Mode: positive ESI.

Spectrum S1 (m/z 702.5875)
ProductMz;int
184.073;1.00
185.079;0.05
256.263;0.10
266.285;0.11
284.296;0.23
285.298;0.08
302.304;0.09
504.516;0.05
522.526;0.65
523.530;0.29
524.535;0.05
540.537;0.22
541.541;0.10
Losses from the precursor: C6H10O5 to 540.537, C6H12O6 to 522.526. No confident formula. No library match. Observed at 638 s.

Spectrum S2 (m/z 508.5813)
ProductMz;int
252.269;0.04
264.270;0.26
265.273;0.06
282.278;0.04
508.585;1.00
Ion formula probably C35H74N+. Observed at 644 s.

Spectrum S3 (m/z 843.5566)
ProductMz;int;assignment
87.045;0.01;C4H7O2+
157.122;0.01;C9H17O2+
184.074;0.05;
200.118;0.01;
258.164;0.01;
359.209;0.01;
417.249;0.01;
475.290;0.02;
532.466;0.01;
533.331;0.03;C24H51N2NaO7P+
575.512;0.01;
591.378;0.02;
592.382;0.01;
649.413;0.02;C36H60NO7P+•
707.453;0.01;
765.504;0.01;
820.570;0.01;C46H81N2O8P+•
821.056;0.02;
821.565;0.01;
841.074;0.01;
841.584;0.01;
843.557;1.00;precursor
Ion formula probably C46H81N2NaO8P+. This ion alone may not settle the call. Observed at 647 s.

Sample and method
Source given for the study: food metagenome
Instrument: maXis
Sample metadata: setting: solid material, frozen; extract: ethanol-water (19:1); method: C18 reverse phase UHPLC, ESI positive, Bruker maXis impact HD; material: Spleen_beef
Data set: GFOP - Food - Beverage - Data set 1
MassIVE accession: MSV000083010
